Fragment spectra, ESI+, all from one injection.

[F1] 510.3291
116.0707 = 1354 <C5H10NO2+>
169.1338 = 224
171.1495 = 1223 <C9H19N2O+>
197.1288 = 420 <C10H17N2O2+>
199.1443 = 1393 <C10H19N2O2+>
213.1237 = 10000 <C10H17N2O3+>
312.1917 = 358
Call: Likely CC(C)C(N)C(=O)NC(C(=O)NC(C(=O)N1CCCC1C(=O)N1CCCC1C(=O)O)C(C)C)C(C)C or a close isomer (C25H43N5O6, [M+H]+). Class: Polypeptides. Estimated probability 0.77. Retention time: 1.9 min.
Structure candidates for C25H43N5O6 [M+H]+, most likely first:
  CC(C)C(N)C(=O)NC(C(=O)NC(C(=O)N1CCCC1C(=O)N1CCCC1C(=O)O)C(C)C)C(C)C (77%)
  something else (23%)

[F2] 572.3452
98.0600 = 1054 <C5H8NO+>
120.0811 = 2976 <C8H10N+>
126.0558 = 1068 <C6H8NO2+>
169.1336 = 7710 <C9H17N2O+>
197.1282 = 5137 <C10H17N2O2+>
209.8181 = 798
217.1344 = 3452 <C13H17N2O+>
245.1288 = 1533 <C14H17N2O2+>
264.7720 = 854
279.1691 = 961
301.7176 = 663
376.2222 = 3857 <C20H30N3O4+ (C10H16N2O2 lost)>
473.2757 = 10000 <C25H37N4O5+ (C5H9NO lost)>
572.3501 = 1029 <C30H46N5O6+ precursor>
Call: Tentatively CC(C)CC(NC(=O)C(Cc1ccccc1)NC(=O)C1CCCN1C(=O)C1CCCN1C(=O)C(N)C(C)C)C(=O)O or a related isomer (C30H45N5O6, [M+H]+). Class: Polypeptides. Estimated probability 0.56. Retention time: 3.3 min.
Structure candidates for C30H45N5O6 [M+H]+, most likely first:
  CC(C)CC(NC(=O)C(Cc1ccccc1)NC(=O)C1CCCN1C(=O)C1CCCN1C(=O)C(N)C(C)C)C(=O)O (56%)
  CCC(C)C(NC(=O)C(Cc1ccccc1)NC(=O)C1CCCN1C(=O)C1CCCN1C(=O)C(N)C(C)C)C(=O)O (in silico) (5%)
  something else (39%)

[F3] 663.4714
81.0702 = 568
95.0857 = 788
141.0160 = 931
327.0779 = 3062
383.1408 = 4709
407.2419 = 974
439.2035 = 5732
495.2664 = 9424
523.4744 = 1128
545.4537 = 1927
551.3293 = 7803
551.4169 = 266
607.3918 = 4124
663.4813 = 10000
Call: Fragments with one fitting formula: 95.0857 C7H11+, 81.0702 C6H9+. No confident formula. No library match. Retention time: 7.5 min.

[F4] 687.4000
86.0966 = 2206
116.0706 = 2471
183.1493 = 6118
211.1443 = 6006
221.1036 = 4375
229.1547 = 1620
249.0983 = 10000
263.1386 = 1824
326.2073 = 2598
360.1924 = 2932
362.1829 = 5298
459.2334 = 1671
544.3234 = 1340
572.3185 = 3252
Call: Fragments with one fitting formula: 116.0706 C5H10NO2+, 86.0966 C5H12N+. Commonly read as 86.0966 (leucine or isoleucine immonium), though other structures fit. No confident formula. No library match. Retention time: 2.7 min.

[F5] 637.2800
86.0966 = 3152 <C5H12N+>
110.0717 = 1207 <C5H8N3+>
157.0976 = 2874 <C7H13N2O2+>
185.0924 = 4951 <C8H13N2O3+>
217.0826 = 2935
217.1187 = 3618
218.1207 = 1980
244.1296 = 1428 <C10H18N3O4+>
253.1183 = 3064 <C12H17N2O4+>
314.1712 = 3547 <C14H24N3O5+>
315.1747 = 4246
316.1762 = 3337
341.1834 = 1859 <C15H25N4O5+>
350.1717 = 10000 <C17H24N3O5+>
Call: Likely formula C28H40N6O11 ([M+H]+, ion C28H41N6O11+). This scan alone may not settle the call. Estimated probability 0.77. Retention time: 2.2 min.

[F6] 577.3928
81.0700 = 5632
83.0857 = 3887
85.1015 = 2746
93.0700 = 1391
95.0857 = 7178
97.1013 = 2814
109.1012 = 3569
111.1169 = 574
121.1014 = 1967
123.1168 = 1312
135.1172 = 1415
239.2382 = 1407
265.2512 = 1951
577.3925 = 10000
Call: Fragments with one fitting formula: 135.1172 C10H15+, 123.1168 C9H15+, 121.1014 C9H13+, 111.1169 C8H15+, 109.1012 C8H13+, 97.1013 C7H13+, 95.0857 C7H11+, 93.0700 C7H9+, 85.1015 C6H13+, 83.0857 C6H11+, 81.0700 C6H9+. No confident formula. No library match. Retention time: 5.2 min.

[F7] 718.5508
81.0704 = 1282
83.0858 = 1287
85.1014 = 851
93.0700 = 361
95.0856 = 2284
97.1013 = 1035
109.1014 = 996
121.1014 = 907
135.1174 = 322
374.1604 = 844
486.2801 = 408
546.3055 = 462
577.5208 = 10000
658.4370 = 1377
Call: Fragments with one fitting formula: 121.1014 C9H13+, 109.1014 C8H13+, 97.1013 C7H13+, 95.0856 C7H11+, 85.1014 C6H13+, 83.0858 C6H11+, 81.0704 C6H9+. Candidate ion formulas, none certain: C39H76NO10+, score 0.16. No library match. Retention time: 5.7 min.

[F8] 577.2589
110.0713 = 408 <C5H8N3+>
155.0429 = 650 <C4H8N2NaO3+>
252.0959 = 1000 <C9H15N3NaO4+>
276.1683 = 354
319.1736 = 489
347.1703 = 312
348.1534 = 737
349.1488 = 967
365.1801 = 1917
391.1955 = 297
462.2343 = 3325
463.1808 = 430
480.2074 = 1263
577.2598 = 10000 <C24H38N6NaO9+ precursor>
Call: Tentative composition C24H38N6NaO9+. Estimated probability 0.60. Retention time: 1.8 min.

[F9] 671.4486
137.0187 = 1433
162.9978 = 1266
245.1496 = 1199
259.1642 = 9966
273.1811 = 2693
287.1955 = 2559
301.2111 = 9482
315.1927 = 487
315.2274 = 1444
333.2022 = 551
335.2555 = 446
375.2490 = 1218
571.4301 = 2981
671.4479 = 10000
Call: Candidate ion formulas, none certain: C35H63N2O10+, score 0.13. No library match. Retention time: 7.1 min.

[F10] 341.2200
84.0446 = 1281 <C4H6NO+>
84.0810 = 2886 <C5H10N+>
86.0966 = 395 <C5H12N+>
98.0602 = 999 <C5H8NO+>
101.1074 = 822 <C5H13N2+>
126.0553 = 1427 <C6H8NO2+>
129.1022 = 3303 <C6H13N2O+>
130.0860 = 1492 <C6H12NO2+>
147.1129 = 3264 <C6H15N2O2+ (C10H14N2O2 lost)>
195.1133 = 746 <C10H15N2O2+ (C6H14N2O2 lost)>
226.1555 = 2052 <C11H20N3O2+ (C5H9NO2 lost)>
244.1288 = 1013 <C10H18N3O4+ (C6H11N lost)>
244.1656 = 8857 <C11H22N3O3+ (C5H7NO lost)>
341.2190 = 10000 <C16H29N4O4+ precursor>
Call: Likely prolylprolyllysine, NCCCCC(NC(=O)C1CCCN1C(=O)C1CCCN1)C(=O)O or a close isomer (C16H28N4O4, [M+H]+). Estimated probability 0.88. Retention time: 1.3 min.
Structure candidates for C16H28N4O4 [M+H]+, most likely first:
  prolylprolyllysine, NCCCCC(NC(=O)C1CCCN1C(=O)C1CCCN1)C(=O)O (45%)
  something else (55%)

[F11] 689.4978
79.0611 = 362
81.0700 = 636 <C6H9+>
95.0857 = 1403 <C7H11+>
109.0296 = 327
109.1008 = 380 <C8H13+>
141.0160 = 511 <C4H6NaO4+>
183.8906 = 377
195.0042 = 400
435.2714 = 591 <C23H40NaO6+>
466.6837 = 352
549.4887 = 1628
571.4697 = 2269
656.0168 = 412
689.4966 = 10000 <C39H70NaO8+ precursor>
Call: Tentative composition C39H70NaO8+. Retention time: 7.5 min.

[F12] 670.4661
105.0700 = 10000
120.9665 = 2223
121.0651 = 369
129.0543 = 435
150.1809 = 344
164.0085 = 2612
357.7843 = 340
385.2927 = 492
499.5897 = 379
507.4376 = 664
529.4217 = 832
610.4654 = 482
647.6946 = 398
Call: Fragments with one fitting formula: 105.0700 C8H9+. Candidate ion formulas, none certain: C38H65NNaO7+, score 0.12. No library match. Retention time: 6.1 min.

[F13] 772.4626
98.0599 = 464 <C5H8NO+>
120.0810 = 1774 <C8H10N+>
126.0552 = 424 <C6H8NO2+>
127.0872 = 309
173.1289 = 1221 <C8H17N2O2+>
183.1483 = 368
201.1226 = 578
217.1344 = 1422 <C13H17N2O+>
245.1279 = 1317 <C14H17N2O2+>
279.1706 = 1048 <C15H23N2O3+>
360.1931 = 604
376.2231 = 1263
473.2087 = 519
473.2760 = 10000
Call: Likely formula C39H61N7O9 ([M+H]+, ion C39H62N7O9+). Estimated probability 0.88. Retention time: 3.2 min.

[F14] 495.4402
81.0701 = 3169 <C6H9+>
83.0857 = 2737 <C6H11+>
85.1013 = 1543 <C6H13+>
95.0856 = 4563 <C7H11+>
97.1013 = 2350 <C7H13+>
109.1013 = 3916 <C8H13+>
111.1169 = 720 <C8H15+>
123.1169 = 1991 <C9H15+>
125.1327 = 264 <C9H17+>
137.1326 = 453 <C10H17+>
327.0786 = 315
383.1424 = 293
447.3475 = 512
495.4409 = 10000 <C31H59O4+ precursor>
Call: Tentative composition C31H59O4+. Estimated probability 0.80. Retention time: 7.7 min.

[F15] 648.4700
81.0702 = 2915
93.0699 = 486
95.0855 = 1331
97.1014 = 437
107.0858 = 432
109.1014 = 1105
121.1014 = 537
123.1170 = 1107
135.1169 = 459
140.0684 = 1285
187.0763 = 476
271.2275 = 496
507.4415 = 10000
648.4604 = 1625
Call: Candidate ion formulas, none certain: C34H66NO10+, score 0.62. The first would be C34H62O10 as [M+NH4]+. Under C34H66NO10+: fragment formulas: 507.4415 C32H59O4+, 271.2275 C16H31O3+, 187.0763 C12H11O2+, 135.1169 C10H15+, 123.1170 C9H15+, 121.1014 C9H13+, 109.1014 C8H13+, 107.0858 C8H11+, 97.1014 C7H13+, 95.0855 C7H11+, 93.0699 C7H9+, 81.0702 C6H9+. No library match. Retention time: 5.8 min.

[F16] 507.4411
81.0702 = 4034 <C6H9+>
83.0858 = 2636 <C6H11+>
95.0857 = 4094 <C7H11+>
97.1014 = 2622 <C7H13+>
109.1014 = 2778 <C8H13+>
121.1014 = 1463 <C9H13+>
123.1169 = 2269 <C9H15+>
133.0650 = 1082 <C9H9O+>
135.1169 = 1228 <C10H15+>
151.0757 = 1522 <C9H11O2+>
179.0706 = 2543 <C10H11O3+>
197.0811 = 5087 <C10H13O4+>
447.2723 = 1430
507.4416 = 10000 <C32H59O4+ precursor>
Call: Likely formula C32H60O5 ([M+H-H2O]+, ion C32H59O4+). Estimated probability 0.88. Retention time: 5.6 min.

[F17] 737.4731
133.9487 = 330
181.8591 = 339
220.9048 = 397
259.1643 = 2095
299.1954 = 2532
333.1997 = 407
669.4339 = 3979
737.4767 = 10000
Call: Candidate ion formulas, none certain: C36H70N2O11P+, score 0.15. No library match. Retention time: 6.6 min.

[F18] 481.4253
81.0701 = 3044 <C6H9+>
83.0858 = 2432 <C6H11+>
85.1014 = 1801 <C6H13+>
95.0857 = 5464 <C7H11+>
97.1014 = 1913 <C7H13+>
109.1013 = 4099 <C8H13+>
111.1170 = 765 <C8H15+>
123.1169 = 1953 <C9H15+>
137.1325 = 432 <C10H17+>
165.1641 = 317 <C12H21+>
183.1745 = 412 <C12H23O+>
211.2056 = 517 <C14H27O+>
447.3459 = 402
481.4258 = 10000 <C30H57O4+ precursor>
Call: Tentative composition C30H57O4+. Retention time: 5.5 min.

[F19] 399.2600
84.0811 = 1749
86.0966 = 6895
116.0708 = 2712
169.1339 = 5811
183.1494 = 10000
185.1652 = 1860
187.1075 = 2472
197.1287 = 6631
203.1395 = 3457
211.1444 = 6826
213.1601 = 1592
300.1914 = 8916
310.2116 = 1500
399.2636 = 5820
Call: Fragments with one fitting formula: 169.1339 C9H17N2O+, 116.0708 C5H10NO2+, 86.0966 C5H12N+, 84.0811 C5H10N+. Commonly read as 86.0966 (leucine or isoleucine immonium), 84.0811 (lysine or pipecolate immonium), though other structures fit. Candidate ion formulas, none certain: C19H35N4O5+, score 0.32. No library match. Retention time: 1.8 min.

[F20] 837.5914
81.0701 = 1631 <C6H9+>
83.0858 = 715 <C6H11+>
84.0811 = 1188 <C5H10N+>
85.1013 = 666 <C6H13+>
95.0857 = 3032 <C7H11+>
97.1016 = 667 <C7H13+>
109.1013 = 1743 <C8H13+>
111.1167 = 574 <C8H15+>
283.1047 = 307
301.1158 = 1841
403.2435 = 324
537.4886 = 10000
577.5185 = 410
812.1238 = 341
Call: Likely formula C43H85N2O11P ([M+H]+, ion C43H86N2O11P+). Class: Glycerophospholipids. Estimated probability 0.81. Retention time: 5.3 min.
Structure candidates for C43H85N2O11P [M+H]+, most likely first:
  CCCCCCCCCCCCCCCC(=O)OC(COC(=O)CCCCCCCCCCCCCC)COP(=O)(O)OCC(O)COC(=O)C(N)CCCCN (17%)
  CCCCCCCCCCCCCCCC(=O)OCC(COP(=O)(O)OCC(O)COC(=O)C(N)CCCCN)OC(=O)CCCCCCCCCCCCCC (in silico) (6%)
  something else (77%)

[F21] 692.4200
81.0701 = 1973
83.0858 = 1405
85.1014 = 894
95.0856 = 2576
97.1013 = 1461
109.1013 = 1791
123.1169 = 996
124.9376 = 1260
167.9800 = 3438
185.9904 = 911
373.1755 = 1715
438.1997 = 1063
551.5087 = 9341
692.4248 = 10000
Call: Fragments with one fitting formula: 123.1169 C9H15+, 109.1013 C8H13+, 97.1013 C7H13+, 95.0856 C7H11+, 85.1014 C6H13+, 83.0858 C6H11+, 81.0701 C6H9+. No confident formula. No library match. Retention time: 5.5 min.

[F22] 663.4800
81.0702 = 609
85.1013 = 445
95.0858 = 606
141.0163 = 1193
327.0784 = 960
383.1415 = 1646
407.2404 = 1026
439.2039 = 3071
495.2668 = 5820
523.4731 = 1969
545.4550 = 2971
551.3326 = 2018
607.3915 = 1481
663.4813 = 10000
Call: The ion is C37H68NaO8+. This scan alone may not settle the call. Retention time: 7.5 min.

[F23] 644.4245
81.0700 = 790 <C6H9+>
83.0857 = 463 <C6H11+>
85.1015 = 528 <C6H13+>
95.0858 = 1533 <C7H11+>
97.1014 = 577 <C7H13+>
109.1016 = 1067 <C8H13+>
120.9663 = 7793
123.1169 = 517 <C9H15+>
145.9979 = 620 <C2H6NNaO3P+>
164.0086 = 10000 <C2H8NNaO4P+>
481.4257 = 3982
503.4084 = 4197 <C30H56NaO4+ (C2H8NO4P lost)>
601.3848 = 2244 <C30H59NaO8P+ (C2H5N lost)>
644.4285 = 2310 <C32H64NNaO8P+ precursor>
Call: Probably PE 27:0, C32H64NO8P, as [M+Na]+. This ion alone may not settle the call. Estimated probability 0.86. Retention time: 5.4 min.

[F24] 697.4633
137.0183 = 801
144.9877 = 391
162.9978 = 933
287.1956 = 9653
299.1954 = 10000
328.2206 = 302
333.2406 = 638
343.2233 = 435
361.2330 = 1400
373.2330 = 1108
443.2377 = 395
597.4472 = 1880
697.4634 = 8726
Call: Candidate ion formulas, none certain: C37H65N2O10+, score 0.28. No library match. Retention time: 7.2 min.

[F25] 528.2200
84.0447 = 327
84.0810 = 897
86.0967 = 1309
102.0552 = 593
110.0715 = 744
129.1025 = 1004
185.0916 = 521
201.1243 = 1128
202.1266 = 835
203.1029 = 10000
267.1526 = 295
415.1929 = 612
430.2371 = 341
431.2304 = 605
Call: Fragments with one fitting formula: 129.1025 C6H13N2O+, 102.0552 C4H8NO2+, 86.0967 C5H12N+, 84.0810 C5H10N+. No confident formula. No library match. Retention time: 1.6 min.

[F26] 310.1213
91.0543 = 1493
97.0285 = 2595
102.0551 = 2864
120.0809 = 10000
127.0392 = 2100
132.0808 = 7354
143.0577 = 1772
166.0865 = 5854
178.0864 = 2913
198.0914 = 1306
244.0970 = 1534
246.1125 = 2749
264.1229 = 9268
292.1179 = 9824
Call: Fragments with one fitting formula: 132.0808 C9H10N+, 127.0392 C6H7O3+, 120.0809 C8H10N+, 102.0551 C4H8NO2+, 91.0543 C7H7+. Commonly read as 120.0809 (phenylalanine immonium), though other structures fit. No confident formula. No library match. Retention time: 0.5 min.

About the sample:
Source: Bacillus subtilis
Instrument: Q Exactive
Study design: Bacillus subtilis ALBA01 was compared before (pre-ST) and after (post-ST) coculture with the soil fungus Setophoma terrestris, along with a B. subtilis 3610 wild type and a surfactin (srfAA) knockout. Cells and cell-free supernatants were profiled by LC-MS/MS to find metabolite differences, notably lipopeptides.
Medium: LB
Title: Bacilus subtilis fungus interaction II
MassIVE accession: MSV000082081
